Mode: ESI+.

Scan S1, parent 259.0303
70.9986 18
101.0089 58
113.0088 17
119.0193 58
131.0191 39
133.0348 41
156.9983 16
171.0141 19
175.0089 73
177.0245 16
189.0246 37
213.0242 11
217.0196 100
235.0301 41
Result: Neutral losses: C2H2O to 217.0196, CH2O2 to 213.0242. Collision energy 27.5.

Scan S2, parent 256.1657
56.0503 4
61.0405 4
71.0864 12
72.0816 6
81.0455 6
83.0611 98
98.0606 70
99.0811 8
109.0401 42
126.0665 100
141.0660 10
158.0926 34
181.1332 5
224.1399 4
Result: Likely formula C12H21N3O3 ([M+H]+, ion C12H22N3O3+). (p = 0.83). Collision energy 27.5.
Peaks: 224.1399 = C11H18N3O2+ loss of CH4O; 181.1332 = C10H17N2O+ loss of C2H5NO2; 158.0926 = C6H12N3O2+ loss of C6H10O; 141.0660 = C6H9N2O2+; 126.0665 = C5H8N3O+; 109.0401 = C5H5N2O+; 99.0811 = C6H11O+; 98.0606 = C5H8NO+; 83.0611 = C4H7N2+; 81.0455 = C4H5N2+; 72.0816 = C4H10N+; 71.0864 = C5H11+; 56.0503 = C3H6N+

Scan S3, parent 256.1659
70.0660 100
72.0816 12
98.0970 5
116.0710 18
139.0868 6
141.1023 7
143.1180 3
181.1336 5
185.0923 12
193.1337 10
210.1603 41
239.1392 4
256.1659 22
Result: Likely formula C12H21N3O3 ([M+H]+, ion C12H22N3O3+). (p = 0.75). Collision energy 27.5.
Peaks: 256.1659 = precursor; 210.1603 = C11H20N3O+ loss of CH2O2; 193.1337 = C11H17N2O+ loss of CH5NO2; 185.0923 = C8H13N2O3+ loss of C4H9N; 181.1336 = C10H17N2O+ loss of C2H5NO2; 141.1023 = C7H13N2O+; 139.0868 = C7H11N2O+; 116.0710 = C5H10NO2+; 98.0970 = C6H12N+; 72.0816 = C4H10N+; 70.0660 = C4H8N+

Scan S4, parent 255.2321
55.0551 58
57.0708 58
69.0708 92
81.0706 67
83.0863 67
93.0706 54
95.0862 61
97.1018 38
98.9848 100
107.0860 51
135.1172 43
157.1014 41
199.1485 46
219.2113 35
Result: Composition C16H31O2+; not identified further. (p = 1.00). Collision energy 27.5.
Peaks: 219.2113 = C16H27+ loss of 2 H2O; 135.1172 = C10H15+; 107.0860 = C8H11+; 97.1018 = C7H13+; 95.0862 = C7H11+; 93.0706 = C7H9+; 83.0863 = C6H11+; 81.0706 = C6H9+; 69.0708 = C5H9+; 57.0708 = C4H9+; 55.0551 = C4H7+

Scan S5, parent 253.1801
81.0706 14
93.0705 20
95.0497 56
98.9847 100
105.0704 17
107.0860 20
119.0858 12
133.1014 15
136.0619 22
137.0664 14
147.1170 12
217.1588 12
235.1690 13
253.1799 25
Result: Ion formula probably C15H25O3+. This spectrum alone may not be enough to confirm it. (p = 0.57). Collision energy 27.5.
Peaks: 253.1799 = precursor; 235.1690 = C15H23O2+ loss of H2O; 217.1588 = C15H21O+ loss of 2 H2O; 147.1170 = C11H15+; 133.1014 = C10H13+; 119.0858 = C9H11+; 107.0860 = C8H11+; 105.0704 = C8H9+; 95.0497 = C6H7O+; 93.0705 = C7H9+; 81.0706 = C6H9+

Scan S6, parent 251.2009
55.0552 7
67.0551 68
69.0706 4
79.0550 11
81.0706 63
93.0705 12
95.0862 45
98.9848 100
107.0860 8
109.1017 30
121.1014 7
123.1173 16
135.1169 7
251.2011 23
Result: Composition C16H27O2+; not identified further. (p = 1.00). Collision energy 27.5.
Peaks: 251.2011 = precursor; 135.1169 = C10H15+; 123.1173 = C9H15+; 121.1014 = C9H13+; 109.1017 = C8H13+; 107.0860 = C8H11+; 95.0862 = C7H11+; 93.0705 = C7H9+; 81.0706 = C6H9+; 79.0550 = C6H7+; 69.0706 = C5H9+; 67.0551 = C5H7+; 55.0552 = C4H7+

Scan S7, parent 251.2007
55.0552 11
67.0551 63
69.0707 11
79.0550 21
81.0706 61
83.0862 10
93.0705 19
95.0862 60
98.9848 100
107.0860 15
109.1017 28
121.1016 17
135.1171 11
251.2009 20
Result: Composition C16H27O2+; not identified further. (p = 1.00). Collision energy 27.5.
Peaks: 251.2009 = precursor; 135.1171 = C10H15+; 121.1016 = C9H13+; 109.1017 = C8H13+; 107.0860 = C8H11+; 95.0862 = C7H11+; 93.0705 = C7H9+; 83.0862 = C6H11+; 81.0706 = C6H9+; 79.0550 = C6H7+; 69.0707 = C5H9+; 67.0551 = C5H7+; 55.0552 = C4H7+

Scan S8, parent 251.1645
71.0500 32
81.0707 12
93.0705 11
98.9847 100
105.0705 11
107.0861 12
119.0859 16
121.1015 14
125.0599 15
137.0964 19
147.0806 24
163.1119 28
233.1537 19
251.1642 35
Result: Likely formula C15H22O3 ([M+H]+, ion C15H23O3+). (p = 0.80). Collision energy 27.5.
Peaks: 251.1642 = precursor; 233.1537 = C15H21O2+ loss of H2O; 163.1119 = C11H15O+ loss of C4H8O2; 147.0806 = C10H11O+; 137.0964 = C9H13O+; 125.0599 = C7H9O2+; 121.1015 = C9H13+; 119.0859 = C9H11+; 107.0861 = C8H11+; 105.0705 = C8H9+; 93.0705 = C7H9+; 81.0707 = C6H9+; 71.0500 = C4H7O+

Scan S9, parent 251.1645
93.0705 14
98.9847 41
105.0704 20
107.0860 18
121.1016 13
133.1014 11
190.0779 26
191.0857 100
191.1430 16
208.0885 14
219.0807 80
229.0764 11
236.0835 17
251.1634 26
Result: Ion formula probably C15H23O3+. Some main peaks are unassigned, so the spectrum may be mixed. Collision energy 27.5.

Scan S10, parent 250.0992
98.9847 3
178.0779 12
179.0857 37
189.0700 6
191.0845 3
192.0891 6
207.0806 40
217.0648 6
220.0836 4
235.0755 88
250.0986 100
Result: Probably not a sample metabolite as such: calcium adduct ion, CaC11H18N2O2+. (p = 0.67). Collision energy 27.5.

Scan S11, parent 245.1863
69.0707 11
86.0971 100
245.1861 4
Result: [M+H]+ of C12H24N2O3; a weak lead is H-Leu-Ile-OH, CCC(C)C(NC(=O)C(N)CC(C)C)C(=O)O or something close to it. Class: Carboxylic acids and derivatives. (p = 0.52). Collision energy 27.5.
Structure candidates for C12H24N2O3 [M+H]+, most likely first: Isoleucylisoleucine, CCC(C)C(N)C(=O)NC(C(=O)O)C(C)CC, p=0.06; Leucylleucine, CC(C)CC(N)C(=O)NC(CC(C)C)C(=O)O, p=0.05; H-Leu-Ile-OH, CCC(C)C(NC(=O)C(N)CC(C)C)C(=O)O, p=0.05; H-Ile-Leu-OH, CCC(C)C(N)C(=O)NC(CC(C)C)C(=O)O, p=0.04; something else, p=0.80
Peaks: 245.1861 = precursor; 86.0971 = C5H12N+; 69.0707 = C5H9+

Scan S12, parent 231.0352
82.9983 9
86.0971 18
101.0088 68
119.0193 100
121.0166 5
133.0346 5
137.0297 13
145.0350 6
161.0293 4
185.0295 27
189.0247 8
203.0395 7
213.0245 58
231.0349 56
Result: Neutral losses: H2O to 213.0245, CH2O2 to 185.0295. Collision energy 27.5.

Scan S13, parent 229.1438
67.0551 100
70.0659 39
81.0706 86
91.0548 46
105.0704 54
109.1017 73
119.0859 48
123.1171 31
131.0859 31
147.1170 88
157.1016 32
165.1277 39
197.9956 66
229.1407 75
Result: Neutral losses: CH2O2 + H2O to 165.1277. Low-mass fragments fit 165.1277 C11H17O+, 123.1171 C9H15+, 109.1017 C8H13+, 81.0706 C6H9+. Collision energy 27.5.

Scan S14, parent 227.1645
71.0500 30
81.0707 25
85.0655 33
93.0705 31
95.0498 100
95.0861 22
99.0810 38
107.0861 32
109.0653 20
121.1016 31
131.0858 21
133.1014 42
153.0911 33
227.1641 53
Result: Low-mass fragments fit 121.1016 C9H13+, 109.0653 C7H9O+, 107.0861 C8H11+, 99.0810 C6H11O+, 95.0861 C7H11+, 95.0498 C6H7O+, 93.0705 C7H9+, 85.0655 C5H9O+, 81.0707 C6H9+. Collision energy 27.5.

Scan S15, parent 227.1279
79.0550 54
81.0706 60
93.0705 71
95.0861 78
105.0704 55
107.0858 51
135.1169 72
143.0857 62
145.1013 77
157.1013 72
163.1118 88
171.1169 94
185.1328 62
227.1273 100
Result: Ion formula probably C12H19O4+. This spectrum alone may not be enough to confirm it. (p = 0.84). Collision energy 27.5.
Peaks: 227.1273 = precursor; 163.1118 = C11H15O+ loss of CH2O2 + H2O; 145.1013 = C11H13+ loss of CH6O4; 143.0857 = C11H11+ loss of CH8O4; 135.1169 = C10H15+ loss of C2H4O4; 107.0858 = C8H11+; 105.0704 = C8H9+; 95.0861 = C7H11+; 93.0705 = C7H9+; 81.0706 = C6H9+; 79.0550 = C6H7+

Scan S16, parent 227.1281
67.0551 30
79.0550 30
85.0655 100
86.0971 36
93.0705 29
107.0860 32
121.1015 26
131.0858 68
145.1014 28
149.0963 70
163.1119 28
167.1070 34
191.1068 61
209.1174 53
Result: Neutral losses: H2O to 209.1174, 2 H2O to 191.1068, C2H4O2 to 167.1070, CH2O2 + H2O to 163.1119. Low-mass fragments fit 163.1119 C11H15O+, 149.0963 C10H13O+, 121.1015 C9H13+, 107.0860 C8H11+, 93.0705 C7H9+, 86.0971 C5H12N+, 85.0655 C5H9O+, 79.0550 C6H7+. Possible markers: 86.0971 (leucine or isoleucine immonium). Collision energy 27.5.

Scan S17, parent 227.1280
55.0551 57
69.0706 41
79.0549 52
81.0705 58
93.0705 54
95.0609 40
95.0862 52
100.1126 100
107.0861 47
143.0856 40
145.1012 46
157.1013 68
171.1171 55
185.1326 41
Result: Neutral losses: C5H8O4 to 95.0862, C6H10O4 to 81.0705. Low-mass fragments fit 107.0861 C8H11+, 95.0862 C7H11+, 95.0609 C5H7N2+, 93.0705 C7H9+, 81.0705 C6H9+, 79.0549 C6H7+, 69.0706 C5H9+. Collision energy 27.5.

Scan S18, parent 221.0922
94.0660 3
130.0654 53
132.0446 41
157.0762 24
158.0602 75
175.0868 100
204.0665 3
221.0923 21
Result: Tentatively Oxindolylalanine, NC(CC1C(=O)Nc2ccccc21)C(=O)O (C11H12N2O3, [M+H]+). Class: Indoles and derivatives. (p = 0.64). Collision energy 27.5.
Structure candidates for C11H12N2O3 [M+H]+, most likely first: Oxindolylalanine, NC(CC1C(=O)Nc2ccccc21)C(=O)O, p=0.64; O=C(O)C1CC2c3ccccc3NOC2N1, p=0.04; 2-(3-amino-2-oxo-3,4-dihydro-1H-quinolin-4-yl)acetic acid, NC1C(=O)Nc2ccccc2C1CC(=O)O, p=0.04; O=C(O)C1CC2(O)c3ccccc3NC2N1, p=0.03; something else, p=0.25
Peaks: 221.0923 = precursor; 175.0868 = C10H11N2O+ loss of CH2O2; 158.0602 = C10H8NO+ loss of CH5NO2; 157.0762 = C10H9N2+ loss of CH2O2 + H2O; 132.0446 = C8H6NO+ loss of C3H7NO2; 130.0654 = C9H8N+ loss of C2H5NO3

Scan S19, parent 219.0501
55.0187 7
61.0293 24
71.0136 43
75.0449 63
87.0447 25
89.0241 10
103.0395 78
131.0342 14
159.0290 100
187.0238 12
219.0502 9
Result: Likely formula C8H10O7 ([M+H]+, ion C8H11O7+). (p = 0.75). Collision energy 27.5.
Peaks: 219.0502 = precursor; 187.0238 = C7H7O6+ loss of CH4O; 159.0290 = C6H7O5+ loss of C2H4O2; 131.0342 = C5H7O4+ loss of C3H4O3; 103.0395 = C4H7O3+; 89.0241 = C3H5O3+; 87.0447 = C4H7O2+; 75.0449 = C3H7O2+; 71.0136 = C3H3O2+; 61.0293 = C2H5O2+; 55.0187 = C3H3O+

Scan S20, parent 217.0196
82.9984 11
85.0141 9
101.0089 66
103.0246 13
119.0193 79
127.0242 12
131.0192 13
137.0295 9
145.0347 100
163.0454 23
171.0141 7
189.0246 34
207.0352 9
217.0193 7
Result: Neutral losses: CO to 189.0246, C3H2O3 to 131.0192. Collision energy 27.5.

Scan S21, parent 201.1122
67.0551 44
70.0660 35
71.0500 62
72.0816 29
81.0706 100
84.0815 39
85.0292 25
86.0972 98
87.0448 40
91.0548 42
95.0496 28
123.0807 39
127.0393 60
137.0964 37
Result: Neutral losses: CH2O2 + H2O to 137.0964. Low-mass fragments fit 137.0964 C9H13O+, 127.0393 C6H7O3+, 123.0807 C8H11O+, 95.0496 C6H7O+, 87.0448 C4H7O2+, 85.0292 C4H5O2+, 84.0815 C5H10N+, 81.0706 C6H9+. Possible markers: 84.0815 (lysine or pipecolate immonium). Collision energy 27.5.

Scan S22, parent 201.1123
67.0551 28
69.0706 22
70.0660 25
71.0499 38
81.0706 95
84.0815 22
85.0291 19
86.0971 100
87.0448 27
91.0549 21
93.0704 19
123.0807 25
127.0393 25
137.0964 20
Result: Neutral losses: CH2O2 + H2O to 137.0964, C5H8O4 to 69.0706. Low-mass fragments fit 137.0964 C9H13O+, 127.0393 C6H7O3+, 123.0807 C8H11O+, 93.0704 C7H9+, 87.0448 C4H7O2+, 85.0291 C4H5O2+, 84.0815 C5H10N+, 81.0706 C6H9+, 71.0499 C4H7O+, 69.0706 C5H9+. Possible markers: 84.0815 (lysine or pipecolate immonium). Collision energy 27.5.

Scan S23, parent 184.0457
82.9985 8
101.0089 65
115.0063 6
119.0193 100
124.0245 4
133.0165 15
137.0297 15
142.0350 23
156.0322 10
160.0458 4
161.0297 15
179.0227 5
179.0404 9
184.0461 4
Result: Probably not a sample metabolite as such: magnesium adduct ion, MgC6H10NO4+. (p = 0.63). Collision energy 27.5.

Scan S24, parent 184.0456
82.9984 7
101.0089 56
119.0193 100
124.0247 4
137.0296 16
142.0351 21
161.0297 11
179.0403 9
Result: Probably not a sample metabolite as such: magnesium adduct ion, MgC6H10NO4+. (p = 0.63). Collision energy 27.5.

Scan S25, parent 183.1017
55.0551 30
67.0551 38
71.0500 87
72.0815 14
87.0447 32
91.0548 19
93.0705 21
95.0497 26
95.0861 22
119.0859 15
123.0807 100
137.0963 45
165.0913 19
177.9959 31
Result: Likely formula C10H14O3 ([M+H]+, ion C10H15O3+). (p = 0.75). Collision energy 27.5.
Peaks: 165.0913 = C10H13O2+ loss of H2O; 137.0963 = C9H13O+ loss of CH2O2; 123.0807 = C8H11O+ loss of C2H4O2; 119.0859 = C9H11+ loss of CH2O2 + H2O; 95.0861 = C7H11+ loss of C3H4O3; 95.0497 = C6H7O+ loss of C4H8O2; 93.0705 = C7H9+ loss of C3H6O3; 91.0548 = C7H7+ loss of C3H8O3; 87.0447 = C4H7O2+ loss of C6H8O; 71.0500 = C4H7O+; 67.0551 = C5H7+; 55.0551 = C4H7+

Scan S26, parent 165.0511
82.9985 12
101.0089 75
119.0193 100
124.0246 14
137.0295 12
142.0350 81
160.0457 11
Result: Probably not a sample metabolite as such: magnesium adduct ion, MgC6H9N2O2+. (p = 0.65). Collision energy 27.5.

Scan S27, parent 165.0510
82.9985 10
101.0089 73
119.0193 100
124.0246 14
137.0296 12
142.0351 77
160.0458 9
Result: Probably not a sample metabolite as such: magnesium adduct ion, MgC6H9N2O2+. (p = 0.65). Collision energy 27.5.

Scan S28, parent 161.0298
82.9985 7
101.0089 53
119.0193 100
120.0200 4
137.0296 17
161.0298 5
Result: Probably not a sample metabolite as such: magnesium adduct ion, MgC4H9O5+. (p = 0.83). Collision energy 27.5.

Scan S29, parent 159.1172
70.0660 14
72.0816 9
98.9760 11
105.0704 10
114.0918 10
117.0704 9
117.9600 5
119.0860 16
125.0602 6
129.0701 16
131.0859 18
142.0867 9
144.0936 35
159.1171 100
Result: Neutral losses: C2H4 to 131.0859, C3H6 to 117.0704. Low-mass fragments fit 131.0859 C10H11+, 129.0701 C10H9+, 119.0860 C9H11+, 117.0704 C9H9+, 105.0704 C8H9+. Collision energy 27.5.

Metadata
Organism listed for the study: Lycium chinense
Instrument: Q Exactive
Title: Reference metabolome of Lycium chinense, several tissues, redundant spectra removed
